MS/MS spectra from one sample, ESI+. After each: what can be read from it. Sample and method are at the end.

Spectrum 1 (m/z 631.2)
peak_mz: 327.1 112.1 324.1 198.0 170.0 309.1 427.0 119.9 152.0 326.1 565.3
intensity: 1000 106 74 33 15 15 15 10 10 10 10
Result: Best ion formula, uncertain: C20H32N8NaO14+. This ion alone may not settle the call. Confidence 0.54. Retention 7.0 min.

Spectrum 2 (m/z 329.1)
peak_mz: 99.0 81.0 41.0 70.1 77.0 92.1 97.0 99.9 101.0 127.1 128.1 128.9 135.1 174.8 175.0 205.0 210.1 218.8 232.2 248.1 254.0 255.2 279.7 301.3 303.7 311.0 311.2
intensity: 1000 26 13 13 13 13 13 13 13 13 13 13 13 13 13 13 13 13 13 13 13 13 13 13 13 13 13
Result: Likely inorganic or metal-containing ion. Confidence 0.80. Retention 9.6 min.

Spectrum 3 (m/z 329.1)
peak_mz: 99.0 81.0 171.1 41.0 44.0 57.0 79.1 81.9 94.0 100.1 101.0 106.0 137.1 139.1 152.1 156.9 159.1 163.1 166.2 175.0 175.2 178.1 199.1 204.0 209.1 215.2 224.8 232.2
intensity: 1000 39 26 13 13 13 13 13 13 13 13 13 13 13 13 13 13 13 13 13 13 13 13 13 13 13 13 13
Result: Likely inorganic or metal-containing ion. This scan alone may not settle the call. Confidence 0.77. Retention 9.7 min.

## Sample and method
Acquired on: ABI Sciex 6600 TripleTOF
Preparation in this study: Cells extracted with acetonitrile:methanol:water 2:2:1 with labeled internal standards, homogenized, sonicated, dried, reconstituted in 50% acetonitrile; HILIC (BEH Amide) UPLC with TripleTOF 6600 IDA, positive mode.
Sample metadata: run type: pooled QC; chromatography: Reversed phase; ACQUITY UPLC BEH Amide (100 x 2.1mm,1.7um); material: Breast cancer cells; sample source: MCF-7 cell; treatment: quality control
Data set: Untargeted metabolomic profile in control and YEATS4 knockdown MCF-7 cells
